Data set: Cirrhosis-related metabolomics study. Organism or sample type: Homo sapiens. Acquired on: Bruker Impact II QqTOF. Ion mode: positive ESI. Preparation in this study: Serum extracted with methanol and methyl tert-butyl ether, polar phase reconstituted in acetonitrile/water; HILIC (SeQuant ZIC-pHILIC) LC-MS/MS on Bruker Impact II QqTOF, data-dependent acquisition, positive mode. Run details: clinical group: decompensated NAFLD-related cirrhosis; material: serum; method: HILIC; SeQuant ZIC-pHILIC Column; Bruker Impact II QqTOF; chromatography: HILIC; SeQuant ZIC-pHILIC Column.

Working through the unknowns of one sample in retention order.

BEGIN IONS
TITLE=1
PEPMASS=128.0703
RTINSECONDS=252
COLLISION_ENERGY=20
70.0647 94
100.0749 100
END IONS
Composition C6H10NO2+; not identified further.
Peak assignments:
- 100.0749 C5H10NO+ loss of CO
- 70.0647 C4H8N+ loss of C2H2O2

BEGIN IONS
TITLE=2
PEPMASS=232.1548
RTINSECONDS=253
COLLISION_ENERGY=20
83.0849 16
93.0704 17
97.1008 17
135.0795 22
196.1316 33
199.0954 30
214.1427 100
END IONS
Tentative composition C11H22NO4+. A better scan would help confirm this.
Peak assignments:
- 214.1427 C11H20NO3+ loss of H2O
- 196.1316 C11H18NO2+ loss of 2 H2O
- 135.0795 C9H11O+ loss of C2H11NO3
- 97.1008 C7H13+ loss of C4H9NO4
- 93.0704 C7H9+ loss of C4H13NO4
- 83.0849 C6H11+ loss of C5H11NO4

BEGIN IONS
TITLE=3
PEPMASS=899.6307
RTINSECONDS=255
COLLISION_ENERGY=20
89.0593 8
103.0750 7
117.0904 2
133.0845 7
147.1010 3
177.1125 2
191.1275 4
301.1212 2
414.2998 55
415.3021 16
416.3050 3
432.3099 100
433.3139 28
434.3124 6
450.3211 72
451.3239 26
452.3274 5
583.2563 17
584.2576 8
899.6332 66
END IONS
Tentative composition C52H87N2O10+.
Peak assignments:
- 899.6332 C52H87N2O10+ precursor
- 450.3211 C26H44NO5+
- 432.3099 C26H42NO4+
- 414.2998 C26H40NO3+
- 103.0750 C5H11O2+

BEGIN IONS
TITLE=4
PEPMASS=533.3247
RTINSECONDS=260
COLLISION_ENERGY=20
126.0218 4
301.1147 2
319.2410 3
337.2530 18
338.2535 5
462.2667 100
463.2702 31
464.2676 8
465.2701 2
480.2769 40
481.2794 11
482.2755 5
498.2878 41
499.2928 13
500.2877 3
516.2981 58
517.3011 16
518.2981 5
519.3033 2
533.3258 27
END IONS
[M+NH4]+ of C26H45NO7S; probably Taurocholic acid, CC(CCC(=O)NCCS(=O)(=O)O)C1CCC2C3C(O)CC4CC(O)CCC4(C)C3CC(O)C12C or a near isomer. Likely class: Steroids and steroid derivatives.
Candidates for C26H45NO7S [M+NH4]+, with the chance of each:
- Taurocholic acid, CC(CCC(=O)NCCS(=O)(=O)O)C1CCC2C3C(O)CC4CC(O)CCC4(C)C3CC(O)C12C: 0.11
- CC(CCC(=O)NCCS(=O)(=O)O)C1CCC2C3C(O)CC4CC(O)CCC4(C)C3(O)CCC12C: 0.03
- something else: 0.86
Peak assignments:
- 533.3258 C26H49N2O7S+ precursor
- 516.2981 C26H46NO7S+ loss of NH3
- 498.2878 C26H44NO6S+ loss of H2O + NH3
- 480.2769 C26H42NO5S+ loss of 2 H2O + NH3
- 464.2676 C22H42NO7S+ loss of C4H7N
- 462.2667 C26H40NO4S+ loss of H9NO3

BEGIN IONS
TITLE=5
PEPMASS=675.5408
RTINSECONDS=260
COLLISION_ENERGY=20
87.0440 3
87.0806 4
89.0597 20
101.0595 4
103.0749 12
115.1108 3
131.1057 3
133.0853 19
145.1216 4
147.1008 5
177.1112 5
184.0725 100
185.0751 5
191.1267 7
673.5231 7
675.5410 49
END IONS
Probably SM 32:1;O2, C37H75N2O6P, as [M+H]+. The spectrum may be mixed.
Peak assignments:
- 675.5410 C37H76N2O6P+ precursor
- 184.0725 C5H15NO4P+
- 147.1008 C7H15O3+
- 103.0749 C5H11O2+
- 101.0595 C5H9O2+

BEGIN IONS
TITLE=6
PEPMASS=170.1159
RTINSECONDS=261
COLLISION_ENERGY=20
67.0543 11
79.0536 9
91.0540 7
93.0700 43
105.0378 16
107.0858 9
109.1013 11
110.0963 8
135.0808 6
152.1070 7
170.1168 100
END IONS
Tentatively 2-(8-azabicyclo[3.2.1]octan-3-yl)acetic acid, O=C(O)CC1CC2CCC(C1)N2 (C9H15NO2, [M+H]+).
Candidates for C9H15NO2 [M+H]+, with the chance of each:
- 2-(8-azabicyclo[3.2.1]octan-3-yl)acetic acid, O=C(O)CC1CC2CCC(C1)N2: 0.58
- something else: 0.42
Peak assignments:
- 170.1168 C9H16NO2+ precursor
- 152.1070 C9H14NO+ loss of H2O
- 135.0808 C9H11O+ loss of H2O + NH3
- 110.0963 C7H12N+ loss of C2H4O2
- 109.1013 C8H13+ loss of CH3NO2
- 107.0858 C8H11+ loss of CH5NO2
- 93.0700 C7H9+ loss of C2H7NO2
- 91.0540 C7H7+ loss of C2H9NO2
- 79.0536 C6H7+ loss of C3H9NO2
- 67.0543 C5H7+ loss of C4H9NO2

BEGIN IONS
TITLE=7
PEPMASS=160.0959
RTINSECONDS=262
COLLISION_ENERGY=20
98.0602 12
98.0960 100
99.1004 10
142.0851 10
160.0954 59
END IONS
C7H14NO3+; most likely C7H13NO3 as [M+H]+. No structure assigned.
Peak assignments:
- 160.0954 C7H14NO3+ precursor
- 142.0851 C7H12NO2+ loss of H2O
- 98.0960 C6H12N+ loss of CH2O3
- 98.0602 C5H8NO+ loss of C2H6O2

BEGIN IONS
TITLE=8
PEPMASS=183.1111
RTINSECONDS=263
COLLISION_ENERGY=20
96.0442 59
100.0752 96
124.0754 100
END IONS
C9H15N2O2+; most likely C9H14N2O2 as [M+H]+. No structure assigned.
Candidates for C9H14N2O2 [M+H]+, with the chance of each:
- CC(=O)NCCCN1CC=CC1=O (in silico): 0.14
- something else: 0.86
Peak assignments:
- 124.0754 C7H10NO+ loss of C2H5NO
- 100.0752 C5H10NO+ loss of C4H5NO
- 96.0442 C5H6NO+ loss of C4H9NO

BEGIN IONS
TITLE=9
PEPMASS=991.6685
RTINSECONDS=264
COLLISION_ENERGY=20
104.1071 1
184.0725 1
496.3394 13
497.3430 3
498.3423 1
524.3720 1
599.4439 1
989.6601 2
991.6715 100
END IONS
Tentative composition C48H101N2O14P2+.
Peak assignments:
- 991.6715 C48H101N2O14P2+ precursor
- 184.0725 C5H15NO4P+
- 104.1071 C5H14NO+

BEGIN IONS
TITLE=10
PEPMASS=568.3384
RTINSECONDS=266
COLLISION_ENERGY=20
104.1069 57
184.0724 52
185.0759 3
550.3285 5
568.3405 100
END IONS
C30H51NO7P+; most likely C30H50NO7P as [M+H]+. No structure assigned. Likely class: Glycerophospholipids.
Peak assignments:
- 568.3405 C30H51NO7P+ precursor
- 550.3285 C30H49NO6P+ loss of H2O
- 184.0724 C5H15NO4P+
- 104.1069 C5H14NO+

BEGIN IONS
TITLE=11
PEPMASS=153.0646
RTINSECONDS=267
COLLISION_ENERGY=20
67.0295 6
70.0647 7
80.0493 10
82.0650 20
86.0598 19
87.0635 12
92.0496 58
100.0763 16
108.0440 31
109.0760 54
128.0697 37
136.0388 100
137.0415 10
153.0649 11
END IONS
C7H9N2O2+; most likely C7H8N2O2 as [M+H]+. No structure assigned. Likely class: Pyridines and derivatives.
Candidates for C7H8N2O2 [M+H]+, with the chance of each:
- N1-Methyl-4-pyridone-3-carboxamide, Cn1ccc(=O)c(C(N)=O)c1: 0.42
- 3,5-diaminobenzoic acid, Nc1cc(N)cc(C(=O)O)c1: 0.06
- something else: 0.52
Peak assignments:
- 153.0649 C7H9N2O2+ precursor
- 136.0388 C7H6NO2+ loss of NH3
- 109.0760 C6H9N2+ loss of CO2
- 108.0440 C6H6NO+ loss of CH3NO
- 92.0496 C6H6N+ loss of CH3NO2
- 86.0598 C4H8NO+ loss of C3HNO
- 82.0650 C5H8N+ loss of C2HNO2
- 80.0493 C5H6N+ loss of C2H3NO2
- 70.0647 C4H8N+ loss of C3HNO2
- 67.0295 C3H3N2+ loss of C4H6O2

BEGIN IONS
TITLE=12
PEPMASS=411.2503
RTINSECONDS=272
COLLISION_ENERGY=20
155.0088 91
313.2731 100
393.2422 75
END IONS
Probably LPA 16:0, C19H39O7P, as [M+H]+.
Peak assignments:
- 393.2422 C19H38O6P+ loss of H2O
- 313.2731 C19H37O3+ loss of H3PO4
- 155.0088 C3H8O5P+

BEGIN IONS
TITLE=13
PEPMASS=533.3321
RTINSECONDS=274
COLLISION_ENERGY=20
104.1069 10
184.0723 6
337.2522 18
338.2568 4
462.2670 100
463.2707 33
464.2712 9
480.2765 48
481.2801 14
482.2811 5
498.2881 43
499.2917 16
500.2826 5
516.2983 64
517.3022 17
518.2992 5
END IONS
[M+NH4]+ of C26H45NO7S; probably Taurocholic acid, CC(CCC(=O)NCCS(=O)(=O)O)C1CCC2C3C(O)CC4CC(O)CCC4(C)C3CC(O)C12C or a near isomer. Likely class: Steroids and steroid derivatives.
Candidates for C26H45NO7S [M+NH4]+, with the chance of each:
- Taurocholic acid, CC(CCC(=O)NCCS(=O)(=O)O)C1CCC2C3C(O)CC4CC(O)CCC4(C)C3CC(O)C12C: 0.18
- CC(CCC(=O)NCCS(=O)(=O)O)C1CCC2C3C(O)CC4CC(O)CCC4(C)C3(O)CCC12C: 0.09
- CC(CCC(=O)NCCS(=O)(=O)O)C1CCC2C3CC(O)C4CC(O)CCC4(C)C3CC(O)C12C: 0.05
- something else: 0.68
Peak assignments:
- 516.2983 C26H46NO7S+ loss of NH3
- 498.2881 C26H44NO6S+ loss of H2O + NH3
- 480.2765 C26H42NO5S+ loss of 2 H2O + NH3
- 462.2670 C26H40NO4S+ loss of H9NO3
- 104.1069 C5H14NO+

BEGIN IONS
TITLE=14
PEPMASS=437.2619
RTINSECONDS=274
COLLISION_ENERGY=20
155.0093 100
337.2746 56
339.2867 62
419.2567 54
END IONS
C21H42O7P+; most likely C21H41O7P as [M+H]+. No structure assigned. Likely class: Glycerophospholipids.
Peak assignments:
- 419.2567 C21H40O6P+ loss of H2O
- 339.2867 C21H39O3+ loss of H3PO4
- 337.2746 C21H37O3+ loss of H5O4P
- 155.0093 C3H8O5P+

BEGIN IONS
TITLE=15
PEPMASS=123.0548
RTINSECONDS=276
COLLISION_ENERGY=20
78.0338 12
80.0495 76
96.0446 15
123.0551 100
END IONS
Likely Nicotinamide, NC(=O)c1cccnc1 (C6H6N2O, [M+H]+). Likely class: Pyridines and derivatives.
Candidates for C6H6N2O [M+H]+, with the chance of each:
- Nicotinamide, NC(=O)c1cccnc1: 0.90
- something else: 0.10
Peak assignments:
- 123.0551 C6H7N2O+ precursor
- 96.0446 C5H6NO+ loss of HCN
- 80.0495 C5H6N+ loss of HNCO
- 78.0338 C5H4N+ loss of CH3NO

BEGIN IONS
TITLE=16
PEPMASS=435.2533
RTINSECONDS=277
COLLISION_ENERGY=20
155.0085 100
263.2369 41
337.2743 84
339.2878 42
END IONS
Probably LPA 18:2, C21H39O7P, as [M+H]+.
Peak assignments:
- 339.2878 C21H39O3+ loss of HO4P
- 337.2743 C21H37O3+ loss of H3PO4
- 263.2369 C18H31O+ loss of C3H9O6P
- 155.0085 C3H8O5P+
